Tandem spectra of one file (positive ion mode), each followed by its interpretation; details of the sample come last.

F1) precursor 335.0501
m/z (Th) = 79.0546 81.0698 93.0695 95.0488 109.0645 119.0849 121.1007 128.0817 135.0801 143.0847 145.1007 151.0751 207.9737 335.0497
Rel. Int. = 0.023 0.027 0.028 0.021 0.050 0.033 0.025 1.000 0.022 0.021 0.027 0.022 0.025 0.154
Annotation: Ion C14H16BrN4O+, likely [M+H]+ of C14H15BrN4O; structure open. This scan alone may not settle the call. It comes off at 3.6 min.
Peaks: m/z 335.0497 C14H16BrN4O+ precursor | m/z 128.0817 C5H10N3O+ | m/z 109.0645 C7H9O+
Ranked candidates for C14H15BrN4O [M+H]+: CN1C(=N)N(C)C(Cc2c[nH]c3cc(Br)ccc23)C1=O 12% | CN=C1NC(Cc2c[nH]c3cc(Br)ccc23)C(=O)N1C 10% | not listed 78%

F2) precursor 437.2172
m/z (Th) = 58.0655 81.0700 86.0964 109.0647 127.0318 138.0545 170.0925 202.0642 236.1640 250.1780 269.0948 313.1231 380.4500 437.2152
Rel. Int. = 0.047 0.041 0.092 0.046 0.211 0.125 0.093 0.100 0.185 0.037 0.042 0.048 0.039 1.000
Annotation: Fragments with one fitting formula: 170.0925 C7H12N3O2+, 138.0545 C7H8NO2+, 109.0647 C7H9O+, 86.0964 C5H12N+, 81.0700 C6H9+, 58.0655 C3H8N+. Commonly read as 86.0964 (leucine or isoleucine immonium), though other structures fit. It comes off at 3.7 min.

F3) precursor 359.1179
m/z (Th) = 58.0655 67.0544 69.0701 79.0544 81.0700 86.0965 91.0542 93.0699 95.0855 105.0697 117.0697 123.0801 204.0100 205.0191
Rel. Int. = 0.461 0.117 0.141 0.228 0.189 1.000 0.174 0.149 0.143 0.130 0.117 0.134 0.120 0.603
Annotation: Fragments with one fitting formula: 123.0801 C8H11O+, 117.0697 C9H9+, 105.0697 C8H9+, 95.0855 C7H11+, 93.0699 C7H9+, 91.0542 C7H7+, 86.0965 C5H12N+, 81.0700 C6H9+, 79.0544 C6H7+, 69.0701 C5H9+, 67.0544 C5H7+, 58.0655 C3H8N+. Commonly read as 91.0542 (benzyl or tropylium), 86.0965 (leucine or isoleucine immonium), though other structures fit. Tentative formulas, best first: C17H19N4O3S+ (score 0.09, explains 96%). It comes off at 3.8 min.

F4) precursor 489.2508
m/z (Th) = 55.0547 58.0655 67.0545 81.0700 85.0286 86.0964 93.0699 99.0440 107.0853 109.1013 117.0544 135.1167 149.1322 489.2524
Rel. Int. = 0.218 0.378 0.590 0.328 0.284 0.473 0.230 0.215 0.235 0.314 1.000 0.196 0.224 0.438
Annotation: Fragments with one fitting formula: 149.1322 C11H17+, 135.1167 C10H15+, 117.0544 C5H9O3+, 109.1013 C8H13+, 107.0853 C8H11+, 99.0440 C5H7O2+, 93.0699 C7H9+, 86.0964 C5H12N+, 85.0286 C4H5O2+, 81.0700 C6H9+, 67.0545 C5H7+, 58.0655 C3H8N+. Commonly read as 86.0964 (leucine or isoleucine immonium), though other structures fit. It comes off at 3.9 min.

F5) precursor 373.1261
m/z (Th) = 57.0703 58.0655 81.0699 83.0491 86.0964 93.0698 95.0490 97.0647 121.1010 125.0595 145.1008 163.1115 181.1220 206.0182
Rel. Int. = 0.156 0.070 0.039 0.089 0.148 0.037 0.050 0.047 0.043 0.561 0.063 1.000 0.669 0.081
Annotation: Fragments with one fitting formula: 163.1115 C11H15O+, 125.0595 C7H9O2+, 95.0490 C6H7O+, 86.0964 C5H12N+, 83.0491 C5H7O+, 58.0655 C3H8N+, 57.0703 C4H9+. It comes off at 4.1 min.

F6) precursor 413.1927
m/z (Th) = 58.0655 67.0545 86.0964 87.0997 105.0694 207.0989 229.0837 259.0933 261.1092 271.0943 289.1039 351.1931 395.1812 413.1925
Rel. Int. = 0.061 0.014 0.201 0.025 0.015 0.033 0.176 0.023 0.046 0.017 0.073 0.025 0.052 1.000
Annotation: Precursor loses H2O to 395.1812. Fragments with one fitting formula: 105.0694 C8H9+, 86.0964 C5H12N+, 67.0545 C5H7+, 58.0655 C3H8N+. Commonly read as 86.0964 (leucine or isoleucine immonium), though other structures fit. It comes off at 4.2 min.

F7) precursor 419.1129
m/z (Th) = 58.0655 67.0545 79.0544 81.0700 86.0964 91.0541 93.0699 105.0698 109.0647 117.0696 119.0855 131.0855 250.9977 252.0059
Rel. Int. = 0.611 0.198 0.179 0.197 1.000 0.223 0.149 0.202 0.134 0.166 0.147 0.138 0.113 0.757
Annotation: Fragments with one fitting formula: 131.0855 C10H11+, 119.0855 C9H11+, 117.0696 C9H9+, 109.0647 C7H9O+, 105.0698 C8H9+, 93.0699 C7H9+, 91.0541 C7H7+, 86.0964 C5H12N+, 81.0700 C6H9+, 79.0544 C6H7+, 67.0545 C5H7+, 58.0655 C3H8N+. Commonly read as 91.0541 (benzyl or tropylium), 86.0964 (leucine or isoleucine immonium), though other structures fit. It comes off at 4.2 min.

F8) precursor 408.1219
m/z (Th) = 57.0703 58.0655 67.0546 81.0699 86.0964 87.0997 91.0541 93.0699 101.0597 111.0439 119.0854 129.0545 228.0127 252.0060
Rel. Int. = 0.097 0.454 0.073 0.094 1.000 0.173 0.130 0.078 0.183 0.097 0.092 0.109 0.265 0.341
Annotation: Fragments with one fitting formula: 129.0545 C6H9O3+, 119.0854 C9H11+, 111.0439 C6H7O2+, 101.0597 C5H9O2+, 93.0699 C7H9+, 91.0541 C7H7+, 86.0964 C5H12N+, 81.0699 C6H9+, 67.0546 C5H7+, 58.0655 C3H8N+, 57.0703 C4H9+. Commonly read as 86.0964 (leucine or isoleucine immonium), though other structures fit. It comes off at 4.3 min.

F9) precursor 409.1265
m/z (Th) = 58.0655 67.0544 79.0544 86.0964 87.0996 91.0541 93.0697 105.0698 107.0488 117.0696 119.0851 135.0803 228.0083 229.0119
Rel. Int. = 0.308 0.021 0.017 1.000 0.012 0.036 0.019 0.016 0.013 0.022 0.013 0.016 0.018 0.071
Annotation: Fragments with one fitting formula: 86.0964 C5H12N+, 58.0655 C3H8N+. Commonly read as 86.0964 (leucine or isoleucine immonium), though other structures fit. Tentative formulas, best first: C15H25N2O9S+ (score 0.15, explains 97%). It comes off at 4.4 min.

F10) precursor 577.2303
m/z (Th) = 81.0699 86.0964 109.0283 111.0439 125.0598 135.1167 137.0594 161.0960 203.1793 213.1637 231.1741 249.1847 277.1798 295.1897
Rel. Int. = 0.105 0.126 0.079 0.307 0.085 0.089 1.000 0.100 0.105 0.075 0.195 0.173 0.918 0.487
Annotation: Fragments with one fitting formula: 135.1167 C10H15+, 125.0598 C7H9O2+, 111.0439 C6H7O2+, 109.0283 C6H5O2+, 86.0964 C5H12N+, 81.0699 C6H9+. It comes off at 4.5 min.

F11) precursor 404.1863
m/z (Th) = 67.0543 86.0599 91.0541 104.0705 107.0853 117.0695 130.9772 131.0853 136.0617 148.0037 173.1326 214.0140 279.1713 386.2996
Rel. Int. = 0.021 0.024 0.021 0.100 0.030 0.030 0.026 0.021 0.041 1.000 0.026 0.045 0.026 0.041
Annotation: Fragments with one fitting formula: 104.0705 C4H10NO2+. Tentative formulas, best first: C22H27FNO5+ (score 0.21, explains 83%). It comes off at 4.6 min.

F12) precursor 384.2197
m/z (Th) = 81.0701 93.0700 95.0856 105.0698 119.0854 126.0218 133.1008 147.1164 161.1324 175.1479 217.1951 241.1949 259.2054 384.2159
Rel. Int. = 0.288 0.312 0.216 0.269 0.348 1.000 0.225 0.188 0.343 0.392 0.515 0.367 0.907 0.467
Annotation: Tentatively the lipid FA 18:4 amide of taurine (C20H33NO4S, [M+H]+). It comes off at 4.8 min.
Peaks: m/z 384.2159 C20H34NO4S+ precursor | m/z 259.2054 C18H27O+ (C2H7NO3S lost) | m/z 241.1949 C18H25+ (C2H9NO4S lost) | m/z 217.1951 C16H25+ (C4H9NO4S lost) | m/z 175.1479 C13H19+ | m/z 161.1324 C12H17+ | m/z 147.1164 C11H15+ | m/z 133.1008 C10H13+ | m/z 126.0218 C2H8NO3S+ | m/z 119.0854 C9H11+ | m/z 105.0698 C8H9+ | m/z 95.0856 C7H11+ | m/z 93.0700 C7H9+ | m/z 81.0701 C6H9+

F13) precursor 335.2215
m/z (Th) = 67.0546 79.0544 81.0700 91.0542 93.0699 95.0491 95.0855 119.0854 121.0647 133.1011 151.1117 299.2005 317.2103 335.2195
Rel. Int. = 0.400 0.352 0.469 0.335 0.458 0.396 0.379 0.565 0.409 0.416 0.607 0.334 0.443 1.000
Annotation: The ion is C20H31O4+. This scan alone may not settle the call. It comes off at 5.3 min.
Peaks: m/z 335.2195 C20H31O4+ precursor | m/z 317.2103 C20H29O3+ (H2O lost) | m/z 299.2005 C20H27O2+ (2 H2O lost) | m/z 151.1117 C10H15O+ (C10H16O3 lost) | m/z 133.1011 C10H13+ | m/z 121.0647 C8H9O+ | m/z 119.0854 C9H11+ | m/z 95.0855 C7H11+ | m/z 95.0491 C6H7O+ | m/z 93.0699 C7H9+ | m/z 91.0542 C7H7+ | m/z 81.0700 C6H9+ | m/z 79.0544 C6H7+ | m/z 67.0546 C5H7+
Ranked candidates for C20H32O5 [M+H-H2O]+: Thromboxane A2, CCCCCC(O)C=CC1OC2CC(O2)C1CC=CCCCC(=O)O 10% | PGI2, CCCCCC(O)C=CC1C(O)CC2OC(=CCCCC(=O)O)CC21 3% | not listed 87%

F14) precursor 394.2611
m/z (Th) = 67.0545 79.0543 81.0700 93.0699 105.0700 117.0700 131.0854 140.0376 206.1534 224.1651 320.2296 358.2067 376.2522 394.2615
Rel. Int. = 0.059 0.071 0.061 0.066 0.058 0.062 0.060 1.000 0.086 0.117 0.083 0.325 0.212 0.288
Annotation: Best ion formula, uncertain: C19H40NO5S+. This ion alone may not settle the call. It comes off at 5.3 min.
Peaks: m/z 394.2615 C19H40NO5S+ precursor | m/z 376.2522 C19H38NO4S+ (H2O lost) | m/z 206.1534 C13H20NO+ (C6H20O4S lost) | m/z 140.0376 C3H10NO3S+ | m/z 131.0854 C10H11+ | m/z 117.0700 C9H9+ | m/z 105.0700 C8H9+ | m/z 93.0699 C7H9+ | m/z 81.0700 C6H9+ | m/z 79.0543 C6H7+ | m/z 67.0545 C5H7+

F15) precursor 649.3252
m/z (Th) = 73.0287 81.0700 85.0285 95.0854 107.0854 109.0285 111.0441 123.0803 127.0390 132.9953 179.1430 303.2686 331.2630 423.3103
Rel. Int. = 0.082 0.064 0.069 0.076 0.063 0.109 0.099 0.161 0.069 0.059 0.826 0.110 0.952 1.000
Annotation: Tentative formulas, best first: C31H53O12S+ (score 0.79, explains 100%). If right, neutral C31H52O12S, [M+H]+. Assuming C31H53O12S+: main product ions: 423.3103 C25H43O5+, 331.2630 C22H35O2+, 303.2686 C21H35O+, 179.1430 C12H19O+, 132.9953 C4H5O3S+, 127.0390 C6H7O3+, 123.0803 C8H11O+, 111.0441 C6H7O2+, 109.0285 C6H5O2+, 107.0854 C8H11+, 95.0854 C7H11+, 85.0285 C4H5O2+, 81.0700 C6H9+, 73.0287 C3H5O2+. It comes off at 5.4 min.

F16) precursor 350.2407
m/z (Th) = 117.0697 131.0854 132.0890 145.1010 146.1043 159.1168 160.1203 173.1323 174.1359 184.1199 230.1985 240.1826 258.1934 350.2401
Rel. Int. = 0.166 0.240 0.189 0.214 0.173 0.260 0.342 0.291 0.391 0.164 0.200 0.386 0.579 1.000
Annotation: The ion is C21H33O4+. The selected precursor is its M+1 isotope peak. It comes off at 5.4 min.

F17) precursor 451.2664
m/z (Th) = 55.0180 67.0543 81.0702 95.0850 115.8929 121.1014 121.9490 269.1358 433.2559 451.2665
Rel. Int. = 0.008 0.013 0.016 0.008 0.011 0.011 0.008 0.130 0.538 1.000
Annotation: Precursor loses H2O to 433.2559. Tentative formulas, best first: C23H40NaO7+ (score 0.79, explains 89%). If right, neutral C23H40O7, [M+Na]+. Assuming C23H40NaO7+: main product ions: 433.2559 C23H38NaO6+, 269.1358 C12H22NaO5+. It comes off at 5.6 min.

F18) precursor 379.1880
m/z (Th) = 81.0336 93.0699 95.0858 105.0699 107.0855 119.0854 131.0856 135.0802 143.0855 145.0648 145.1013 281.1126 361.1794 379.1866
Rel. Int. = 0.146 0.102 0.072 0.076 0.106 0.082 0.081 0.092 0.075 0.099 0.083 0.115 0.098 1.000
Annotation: Best ion formula, uncertain: C22H28NaO4+. This ion alone may not settle the call. It comes off at 5.6 min.
Peaks: m/z 379.1866 C22H28NaO4+ precursor | m/z 145.0648 C10H9O+ | m/z 143.0855 C11H11+ | m/z 135.0802 C9H11O+ | m/z 131.0856 C10H11+ | m/z 119.0854 C9H11+ | m/z 107.0855 C8H11+ | m/z 105.0699 C8H9+ | m/z 95.0858 C7H11+ | m/z 93.0699 C7H9+ | m/z 81.0336 C5H5O+

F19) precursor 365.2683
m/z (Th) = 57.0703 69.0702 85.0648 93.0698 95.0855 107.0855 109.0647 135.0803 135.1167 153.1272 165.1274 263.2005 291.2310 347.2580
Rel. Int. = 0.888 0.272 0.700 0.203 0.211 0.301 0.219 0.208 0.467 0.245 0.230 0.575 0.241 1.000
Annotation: Ion C22H37O4+, likely [M+H]+ of C22H36O4; structure open. It comes off at 5.8 min.
Peaks: m/z 347.2580 C22H35O3+ (H2O lost) | m/z 291.2310 C19H31O2+ (C3H6O2 lost) | m/z 263.2005 C17H27O2+ (C5H10O2 lost) | m/z 165.1274 C11H17O+ | m/z 153.1272 C10H17O+ | m/z 135.1167 C10H15+ | m/z 135.0803 C9H11O+ | m/z 109.0647 C7H9O+ | m/z 107.0855 C8H11+ | m/z 95.0855 C7H11+ | m/z 93.0698 C7H9+ | m/z 85.0648 C5H9O+ | m/z 69.0702 C5H9+ | m/z 57.0703 C4H9+

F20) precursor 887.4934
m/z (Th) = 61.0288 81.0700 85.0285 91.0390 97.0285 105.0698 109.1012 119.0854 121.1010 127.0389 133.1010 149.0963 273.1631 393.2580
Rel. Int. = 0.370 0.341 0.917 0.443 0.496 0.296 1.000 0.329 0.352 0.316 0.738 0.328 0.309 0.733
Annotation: Fragments with one fitting formula: 149.0963 C10H13O+, 133.1010 C10H13+, 127.0389 C6H7O3+, 121.1010 C9H13+, 119.0854 C9H11+, 109.1012 C8H13+, 105.0698 C8H9+, 97.0285 C5H5O2+, 91.0390 C3H7O3+, 85.0285 C4H5O2+, 81.0700 C6H9+, 61.0288 C2H5O2+. It comes off at 5.8 min.

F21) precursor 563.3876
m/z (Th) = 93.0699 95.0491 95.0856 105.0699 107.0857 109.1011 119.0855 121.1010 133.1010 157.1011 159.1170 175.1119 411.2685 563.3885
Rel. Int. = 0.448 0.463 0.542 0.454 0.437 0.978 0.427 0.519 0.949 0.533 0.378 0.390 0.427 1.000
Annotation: Best ion formula, uncertain: C40H51O2+. It comes off at 5.8 min.
Peaks: m/z 563.3885 C40H51O2+ precursor | m/z 411.2685 C30H35O+ (C10H16O lost) | m/z 175.1119 C12H15O+ | m/z 159.1170 C12H15+ | m/z 157.1011 C12H13+ | m/z 133.1010 C10H13+ | m/z 121.1010 C9H13+ | m/z 119.0855 C9H11+ | m/z 109.1011 C8H13+ | m/z 107.0857 C8H11+ | m/z 105.0699 C8H9+ | m/z 95.0856 C7H11+ | m/z 95.0491 C6H7O+ | m/z 93.0699 C7H9+
Ranked candidates for C40H52O3 [M+H-H2O]+: CC(C#CC1=C(C)C=CCC1(C)C)=CC=CC(C)=CC=CC=C(C)C=CC=C(C)C(O)=CC(=O)C1(C)CC(O)CC1(C)C (in silico) 7% | CC(C#CC1=C(C)C=CCC1(C)C)=CC=CC(C)=CC=CC=C(C)C=CC=C(C)C(=O)CC1(O)C(C)CC(=O)CC1(C)C (in silico) 5% | not listed 88%

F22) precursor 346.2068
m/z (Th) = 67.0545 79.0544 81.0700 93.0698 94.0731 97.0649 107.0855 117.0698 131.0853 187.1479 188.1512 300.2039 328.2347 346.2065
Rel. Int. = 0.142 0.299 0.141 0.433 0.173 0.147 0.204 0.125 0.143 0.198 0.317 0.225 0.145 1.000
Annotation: Ion C19H30NaO4+, likely [M+Na]+ of C19H30O4; structure open. The selected precursor is its M+1 isotope peak. It comes off at 6.1 min.

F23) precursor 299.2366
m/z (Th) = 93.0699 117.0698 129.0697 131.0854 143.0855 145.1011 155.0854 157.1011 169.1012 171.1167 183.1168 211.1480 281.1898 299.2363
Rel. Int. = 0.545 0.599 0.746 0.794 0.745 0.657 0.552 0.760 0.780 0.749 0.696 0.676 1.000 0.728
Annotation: Best ion formula, uncertain: C21H31O+. It comes off at 6.7 min.
Peaks: m/z 299.2363 C21H31O+ precursor | m/z 211.1480 C16H19+ (C5H12O lost) | m/z 183.1168 C14H15+ (C7H16O lost) | m/z 171.1167 C13H15+ (C8H16O lost) | m/z 169.1012 C13H13+ (C8H18O lost) | m/z 157.1011 C12H13+ (C9H18O lost) | m/z 155.0854 C12H11+ (C9H20O lost) | m/z 143.0855 C11H11+ (C10H20O lost) | m/z 131.0854 C10H11+ (C11H20O lost) | m/z 129.0697 C10H9+ (C11H22O lost) | m/z 117.0698 C9H9+ (C12H22O lost) | m/z 93.0699 C7H9+

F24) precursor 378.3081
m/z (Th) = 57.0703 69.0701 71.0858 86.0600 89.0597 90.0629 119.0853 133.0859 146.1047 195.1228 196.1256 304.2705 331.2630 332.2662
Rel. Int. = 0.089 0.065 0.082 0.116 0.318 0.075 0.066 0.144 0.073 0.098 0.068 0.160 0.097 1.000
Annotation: Precursor loses C2H6O to 332.2662. Fragments with one fitting formula: 133.0859 C6H13O3+, 119.0853 C9H11+, 89.0597 C4H9O2+, 86.0600 C4H8NO+, 71.0858 C5H11+, 69.0701 C5H9+, 57.0703 C4H9+. Commonly read as 89.0597 (polyethylene glycol unit), though other structures fit. It comes off at 7.4 min.

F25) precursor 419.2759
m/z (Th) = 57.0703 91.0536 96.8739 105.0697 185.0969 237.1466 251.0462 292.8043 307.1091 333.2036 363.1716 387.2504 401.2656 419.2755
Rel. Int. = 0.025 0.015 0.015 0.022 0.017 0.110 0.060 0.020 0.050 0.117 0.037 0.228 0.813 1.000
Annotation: Ion C23H40NaO5+, likely [M+Na]+ of C23H40O5; structure open. Class: Fatty Acyls. It comes off at 7.5 min.
Peaks: m/z 419.2755 C23H40NaO5+ precursor | m/z 401.2656 C23H38NaO4+ (H2O lost) | m/z 387.2504 C22H36NaO4+ (CH4O lost) | m/z 333.2036 C18H30NaO4+ (C5H10O lost) | m/z 237.1466 C12H22NaO3+ (C11H18O2 lost)
Ranked candidates for C23H40O5 [M+Na]+: CCCCC(O)C(C)(C)C=CC1C(O)CC(=O)C1CCCCCCC(=O)OC 9% | CCCCC(C)CC(O)C=CC1C(O)CC(=O)C1CCCCCCC(=O)OC 9% | CCCCC(O)(CC)CC=CC1C(O)CC(=O)C1CCCCCCC(=O)OC 7% | not listed 75%

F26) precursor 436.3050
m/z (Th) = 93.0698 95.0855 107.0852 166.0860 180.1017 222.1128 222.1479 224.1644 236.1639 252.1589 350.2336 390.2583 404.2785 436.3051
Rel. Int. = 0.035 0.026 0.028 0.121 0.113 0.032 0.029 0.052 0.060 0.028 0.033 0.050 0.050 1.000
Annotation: Best ion formula, uncertain: C25H42NO5+. This ion alone may not settle the call. It comes off at 7.9 min.
Peaks: m/z 436.3051 C25H42NO5+ precursor | m/z 404.2785 C24H38NO4+ (CH4O lost) | m/z 252.1589 C14H22NO3+ (C11H20O2 lost) | m/z 236.1639 C14H22NO2+ | m/z 224.1644 C13H22NO2+ | m/z 222.1479 C13H20NO2+ | m/z 222.1128 C12H16NO3+ | m/z 180.1017 C10H14NO2+ | m/z 166.0860 C9H12NO2+ | m/z 107.0852 C8H11+ | m/z 95.0855 C7H11+ | m/z 93.0698 C7H9+

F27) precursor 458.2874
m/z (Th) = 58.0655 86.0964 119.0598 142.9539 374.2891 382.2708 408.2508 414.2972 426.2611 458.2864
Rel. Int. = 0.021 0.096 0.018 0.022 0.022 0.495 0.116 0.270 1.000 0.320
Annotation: Best ion formula, uncertain: C25H41NNaO5+. It comes off at 8.0 min.
Peaks: m/z 458.2864 C25H41NNaO5+ precursor | m/z 426.2611 C24H37NNaO4+ (CH4O lost) | m/z 414.2972 C24H41NNaO3+ (CO2 lost) | m/z 382.2708 C23H37NNaO2+ (C2H4O3 lost) | m/z 86.0964 C5H12N+

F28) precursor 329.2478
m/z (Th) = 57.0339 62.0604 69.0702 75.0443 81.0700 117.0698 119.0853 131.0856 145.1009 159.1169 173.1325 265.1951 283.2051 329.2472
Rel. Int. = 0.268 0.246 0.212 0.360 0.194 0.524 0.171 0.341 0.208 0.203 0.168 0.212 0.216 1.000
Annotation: Precursor loses C2H6O to 283.2051. Fragments with one fitting formula: 173.1325 C13H17+, 159.1169 C12H15+, 131.0856 C10H11+, 119.0853 C9H11+, 117.0698 C9H9+, 81.0700 C6H9+, 75.0443 C3H7O2+, 69.0702 C5H9+, 62.0604 C2H8NO+. It comes off at 8.1 min.

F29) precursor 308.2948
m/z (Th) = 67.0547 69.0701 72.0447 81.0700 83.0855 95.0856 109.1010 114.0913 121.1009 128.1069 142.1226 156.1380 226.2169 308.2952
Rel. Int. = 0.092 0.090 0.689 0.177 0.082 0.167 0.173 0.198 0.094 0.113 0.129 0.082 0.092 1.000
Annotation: Tentatively the lipid FA 18:2 amide of dimethylamine (C20H37NO, [M+H]+). It comes off at 8.3 min.
Peaks: m/z 308.2952 C20H38NO+ precursor | m/z 226.2169 C14H28NO+ (C6H10 lost) | m/z 156.1380 C9H18NO+ (C11H20 lost) | m/z 142.1226 C8H16NO+ (C12H22 lost) | m/z 128.1069 C7H14NO+ (C13H24 lost) | m/z 121.1009 C9H13+ (C11H25NO lost) | m/z 114.0913 C6H12NO+ (C14H26 lost) | m/z 109.1010 C8H13+ (C12H25NO lost) | m/z 95.0856 C7H11+ | m/z 83.0855 C6H11+ | m/z 81.0700 C6H9+ | m/z 72.0447 C3H6NO+ | m/z 69.0701 C5H9+ | m/z 67.0547 C5H7+

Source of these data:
Source given for the study: environmental samples
Acquired on: Q Exactive
Method: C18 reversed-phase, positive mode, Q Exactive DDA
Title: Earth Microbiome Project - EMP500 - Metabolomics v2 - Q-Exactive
